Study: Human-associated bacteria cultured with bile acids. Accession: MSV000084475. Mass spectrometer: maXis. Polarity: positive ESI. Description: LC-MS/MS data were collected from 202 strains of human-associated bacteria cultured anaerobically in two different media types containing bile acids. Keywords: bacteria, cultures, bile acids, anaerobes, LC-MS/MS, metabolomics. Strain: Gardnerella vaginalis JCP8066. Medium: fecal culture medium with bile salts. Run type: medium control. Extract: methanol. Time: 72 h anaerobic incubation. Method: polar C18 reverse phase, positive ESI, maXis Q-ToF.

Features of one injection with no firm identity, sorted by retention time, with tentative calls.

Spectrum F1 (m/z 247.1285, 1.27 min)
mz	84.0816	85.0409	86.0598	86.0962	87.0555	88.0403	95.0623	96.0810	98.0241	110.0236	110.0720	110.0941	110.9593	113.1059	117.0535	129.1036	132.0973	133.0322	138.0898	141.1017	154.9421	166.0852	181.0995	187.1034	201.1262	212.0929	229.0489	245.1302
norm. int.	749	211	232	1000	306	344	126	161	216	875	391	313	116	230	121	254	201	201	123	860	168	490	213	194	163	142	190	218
ann	C5H10N+	-	C4H8NO+	C5H12N+	C3H7N2O+	-	-	C6H10N+	C4H4NO2+	C5H4NO2+	-	-	-	-	-	-	-	-	-	C7H13N2O+	-	-	-	-	-	C10H14NO4+ (H2O + NH3 lost)	-	-
Identity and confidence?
Composition C10H19N2O5+; not identified further. Class: Carboxylic acids and derivatives. A better scan would help confirm this.
Possible structures for C10H18N2O5 [M+H]+ (probability): aspartylleucine, CC(C)CC(NC(=O)C(N)CC(=O)O)C(=O)O: 13%; Asp-Ile, CCC(C)C(NC(=O)C(N)CC(=O)O)C(=O)O: 6%; Leu-Asp, CC(C)CC(N)C(=O)NC(CC(=O)O)C(=O)O: 5%; other: 76%

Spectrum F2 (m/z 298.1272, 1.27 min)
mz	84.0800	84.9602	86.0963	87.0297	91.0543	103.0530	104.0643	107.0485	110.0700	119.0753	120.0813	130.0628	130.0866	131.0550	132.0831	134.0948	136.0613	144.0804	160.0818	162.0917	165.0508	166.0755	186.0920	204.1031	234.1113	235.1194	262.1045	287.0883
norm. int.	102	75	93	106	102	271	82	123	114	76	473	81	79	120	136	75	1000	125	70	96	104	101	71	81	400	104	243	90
ann	C5H10N+	-	C5H12N+	-	C7H7+	-	-	C7H7O+	-	-	C8H10N+	-	C6H12NO2+	-	-	-	C4H10NO4+	C10H10N+	-	C10H12NO+	-	-	C12H12NO+	C12H14NO2+ (C2H6O4 lost)	C13H16NO3+ (CH2O2 + H2O lost)	C13H17NO3+•	-	-
Which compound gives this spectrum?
C14H20NO6+; most likely C14H19NO6 as [M+H]+. No structure assigned.
Possible structures for C14H19NO6 [M+H]+ (probability): O=C(O)C(Cc1ccccc1)NCC1(O)OCC(O)C1O: 38%; O=CC(O)C(O)C(O)CNC(Cc1ccccc1)C(=O)O (in silico): 3%; other: 59%

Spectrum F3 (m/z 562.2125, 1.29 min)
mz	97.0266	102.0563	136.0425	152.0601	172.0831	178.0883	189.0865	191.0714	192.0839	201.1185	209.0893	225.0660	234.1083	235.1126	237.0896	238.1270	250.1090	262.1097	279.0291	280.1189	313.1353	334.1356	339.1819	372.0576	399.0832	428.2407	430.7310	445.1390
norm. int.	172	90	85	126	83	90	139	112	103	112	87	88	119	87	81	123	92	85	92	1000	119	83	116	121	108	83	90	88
ann	-	-	-	-	-	-	-	C11H11O3+	-	-	-	-	-	C17H15O+	C16H13O2+	-	-	-	-	C14H18NO5+	-	C10H24NO11+	C18H27O6+	C14H14NO11+	-	-	-	-
Which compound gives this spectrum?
Tentative composition C24H36NO14+. A better scan would help confirm this.

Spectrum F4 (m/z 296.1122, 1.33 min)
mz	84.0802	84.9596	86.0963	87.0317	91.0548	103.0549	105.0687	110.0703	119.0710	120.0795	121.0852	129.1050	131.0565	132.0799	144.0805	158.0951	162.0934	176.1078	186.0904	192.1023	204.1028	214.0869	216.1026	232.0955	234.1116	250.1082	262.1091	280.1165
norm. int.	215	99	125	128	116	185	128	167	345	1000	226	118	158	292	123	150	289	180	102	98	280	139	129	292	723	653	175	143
ann	C5H10N+	-	C5H12N+	-	C7H7+	C8H7+	-	-	C5H11O3+	-	-	-	-	C9H10N+	C10H10N+	-	-	C11H14NO+	C12H12NO+	C11H14NO2+	C12H14NO2+ (C2H4O4 lost)	C13H12NO2+ (CH6O4 lost)	C13H14NO2+ (CH4O4 lost)	C13H14NO3+ (CH2O2 + H2O lost)	C13H16NO3+ (CH2O3 lost)	C13H16NO4+ (CH2O2 lost)	-	-
What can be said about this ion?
C14H18NO6+; most likely C14H17NO6 as [M+H]+. No structure assigned.
Possible structures for C14H17NO6 [M+H]+ (probability): 2-[[(1R)-1-carboxy-2-phenylethyl]amino]pentanedioic acid, O=C(O)CCC(NC(Cc1ccccc1)C(=O)O)C(=O)O: 19%; other: 81%

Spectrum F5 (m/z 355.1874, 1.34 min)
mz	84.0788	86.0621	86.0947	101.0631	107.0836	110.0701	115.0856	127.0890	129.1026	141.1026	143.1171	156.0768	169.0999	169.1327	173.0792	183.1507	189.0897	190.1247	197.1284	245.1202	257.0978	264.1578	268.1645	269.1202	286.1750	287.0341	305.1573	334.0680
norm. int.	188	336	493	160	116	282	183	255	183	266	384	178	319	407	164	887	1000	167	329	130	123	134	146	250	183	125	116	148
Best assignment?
Fragments with one fitting formula: 141.1026 C7H13N2O+, 129.1026 C6H13N2O+, 115.0856 C5H11N2O+.

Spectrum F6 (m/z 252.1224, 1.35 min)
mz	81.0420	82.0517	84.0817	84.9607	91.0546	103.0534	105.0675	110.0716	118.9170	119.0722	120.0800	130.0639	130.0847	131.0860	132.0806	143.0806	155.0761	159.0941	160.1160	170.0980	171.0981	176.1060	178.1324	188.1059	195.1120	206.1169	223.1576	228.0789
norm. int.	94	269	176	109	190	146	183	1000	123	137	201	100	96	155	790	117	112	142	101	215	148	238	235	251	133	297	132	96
ann	-	-	C5H10N+	-	C7H7+	C8H7+	-	-	-	C8H9N+•	C8H10N+	-	-	C10H11+	C9H10N+	-	-	-	-	-	-	C11H14NO+ (C2H4O3 lost)	-	C12H14NO+ (CH2O2 + H2O lost)	-	C12H16NO2+ (CH2O2 lost)	-	-
Identity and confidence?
C13H18NO4+; most likely C13H17NO4 as [M+H]+. No structure assigned.

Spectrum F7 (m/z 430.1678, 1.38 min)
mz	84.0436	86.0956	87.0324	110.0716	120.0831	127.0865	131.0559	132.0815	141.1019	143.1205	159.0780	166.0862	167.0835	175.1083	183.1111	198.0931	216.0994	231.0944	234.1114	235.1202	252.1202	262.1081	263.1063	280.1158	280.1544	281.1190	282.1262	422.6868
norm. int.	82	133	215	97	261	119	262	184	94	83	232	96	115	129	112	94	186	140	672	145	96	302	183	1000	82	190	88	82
ann	C4H6NO+	C5H12N+	-	-	-	-	-	C9H10N+	-	-	-	C9H12NO2+	-	-	-	-	-	-	C13H16NO3+	C13H17NO3+•	-	C14H16NO4+	C18H15O2+	-	C15H22NO4+	-	-	-
Annotation?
C19H28NO10+; most likely C19H27NO10 as [M+H]+. No structure assigned.

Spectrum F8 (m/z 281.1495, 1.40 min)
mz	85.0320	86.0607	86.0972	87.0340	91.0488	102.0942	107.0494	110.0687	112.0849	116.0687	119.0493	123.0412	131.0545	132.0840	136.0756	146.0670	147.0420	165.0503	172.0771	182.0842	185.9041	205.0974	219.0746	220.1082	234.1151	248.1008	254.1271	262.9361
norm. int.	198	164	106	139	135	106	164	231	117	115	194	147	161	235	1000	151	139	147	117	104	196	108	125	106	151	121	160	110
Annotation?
Tentative composition C14H21N2O4+.

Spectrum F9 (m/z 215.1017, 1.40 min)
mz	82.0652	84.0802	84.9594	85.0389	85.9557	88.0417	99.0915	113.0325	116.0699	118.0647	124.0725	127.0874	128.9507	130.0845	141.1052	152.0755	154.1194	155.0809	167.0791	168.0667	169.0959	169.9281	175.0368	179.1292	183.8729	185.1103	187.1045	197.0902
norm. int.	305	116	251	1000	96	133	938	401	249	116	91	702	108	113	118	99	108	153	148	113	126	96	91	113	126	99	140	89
ann	C5H8N+	C5H10N+	-	C3H5N2O+	-	-	C5H11N2+	-	C5H10NO2+ (C4H5NO2 lost)	C8H8N+ (CH7NO4 lost)	-	C6H11N2O+ (C3H4O3 lost)	-	-	-	-	-	C7H11N2O2+ (C2H4O2 lost)	-	-	-	-	-	-	-	-	-	-
What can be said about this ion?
C9H15N2O4+; most likely C9H14N2O4 as [M+H]+. No structure assigned. A better scan would help confirm this.

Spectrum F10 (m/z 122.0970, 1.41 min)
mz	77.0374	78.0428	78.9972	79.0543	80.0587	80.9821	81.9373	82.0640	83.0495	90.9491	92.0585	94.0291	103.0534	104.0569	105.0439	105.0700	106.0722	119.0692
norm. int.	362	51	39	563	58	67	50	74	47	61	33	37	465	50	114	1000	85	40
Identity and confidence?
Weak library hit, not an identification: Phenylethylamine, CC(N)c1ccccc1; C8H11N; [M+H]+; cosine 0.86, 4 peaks. Ranked ion formulas (unconfirmed): C8H12N+ (28% of fragment height). Losses from the precursor: NH3 to 105.0700. Fragments with one fitting formula: 105.0700 C8H9+, 79.0543 C6H7+.

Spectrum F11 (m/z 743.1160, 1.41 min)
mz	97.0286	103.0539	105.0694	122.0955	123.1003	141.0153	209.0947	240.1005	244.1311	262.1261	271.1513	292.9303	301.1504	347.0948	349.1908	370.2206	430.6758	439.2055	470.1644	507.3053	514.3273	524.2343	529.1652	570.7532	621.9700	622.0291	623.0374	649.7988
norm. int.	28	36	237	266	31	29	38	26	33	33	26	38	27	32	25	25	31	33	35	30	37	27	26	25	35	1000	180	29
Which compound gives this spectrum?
Fragments with one fitting formula: 122.0955 C8H12N+, 105.0694 C8H9+.

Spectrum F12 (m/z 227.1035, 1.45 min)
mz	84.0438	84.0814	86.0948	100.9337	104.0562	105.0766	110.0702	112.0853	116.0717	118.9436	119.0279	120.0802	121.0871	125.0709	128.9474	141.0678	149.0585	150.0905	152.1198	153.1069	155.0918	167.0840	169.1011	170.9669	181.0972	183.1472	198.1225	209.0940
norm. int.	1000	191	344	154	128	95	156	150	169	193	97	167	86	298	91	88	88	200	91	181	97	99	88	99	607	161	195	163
ann	C4H6NO+	C5H10N+	-	-	-	-	-	-	-	-	-	C8H10N+	-	C6H9N2O+	-	-	-	C9H12NO+ (CH3NO3 lost)	-	-	-	-	-	-	C9H13N2O2+ (CH2O2 lost)	-	-	-
Which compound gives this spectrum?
Tentative composition C10H15N2O4+.

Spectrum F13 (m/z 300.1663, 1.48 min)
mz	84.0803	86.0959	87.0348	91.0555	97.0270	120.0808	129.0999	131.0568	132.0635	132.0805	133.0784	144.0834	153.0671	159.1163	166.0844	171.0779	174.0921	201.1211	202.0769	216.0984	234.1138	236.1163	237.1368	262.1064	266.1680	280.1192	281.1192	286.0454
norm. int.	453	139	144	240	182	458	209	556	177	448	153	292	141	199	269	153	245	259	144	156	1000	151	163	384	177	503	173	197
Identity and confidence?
Fragments with one fitting formula: 159.1163 C12H15+, 132.0805 C9H10N+, 120.0808 C8H10N+, 86.0959 C5H12N+, 84.0803 C5H10N+.

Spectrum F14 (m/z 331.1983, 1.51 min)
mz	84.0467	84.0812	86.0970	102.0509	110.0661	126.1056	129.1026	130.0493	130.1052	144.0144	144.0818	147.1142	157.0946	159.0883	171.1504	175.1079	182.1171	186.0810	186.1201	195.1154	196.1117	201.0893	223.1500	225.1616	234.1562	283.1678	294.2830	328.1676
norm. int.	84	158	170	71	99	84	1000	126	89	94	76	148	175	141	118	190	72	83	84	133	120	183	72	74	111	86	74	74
ann	-	C5H10N+	C5H12N+	-	-	-	C6H13N2O+	C5H8NO3+	-	-	-	-	-	C5H11N4O2+	-	C7H15N2O3+	C10H16NO2+	-	-	-	-	C11H11N3O+•	-	-	-	-	-	-
Best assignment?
C14H27N4O5+; most likely C14H26N4O5 as [M+H]+. No structure assigned. A better scan would help confirm this.

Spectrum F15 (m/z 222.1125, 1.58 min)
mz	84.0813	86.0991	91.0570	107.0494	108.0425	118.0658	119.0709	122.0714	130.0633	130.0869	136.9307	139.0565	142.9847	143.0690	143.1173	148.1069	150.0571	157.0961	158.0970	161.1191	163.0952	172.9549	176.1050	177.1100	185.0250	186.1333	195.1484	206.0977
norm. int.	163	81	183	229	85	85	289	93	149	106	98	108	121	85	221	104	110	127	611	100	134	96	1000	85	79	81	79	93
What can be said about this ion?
C12H16NO3+; most likely C12H15NO3 as [M+H]+. No structure assigned.
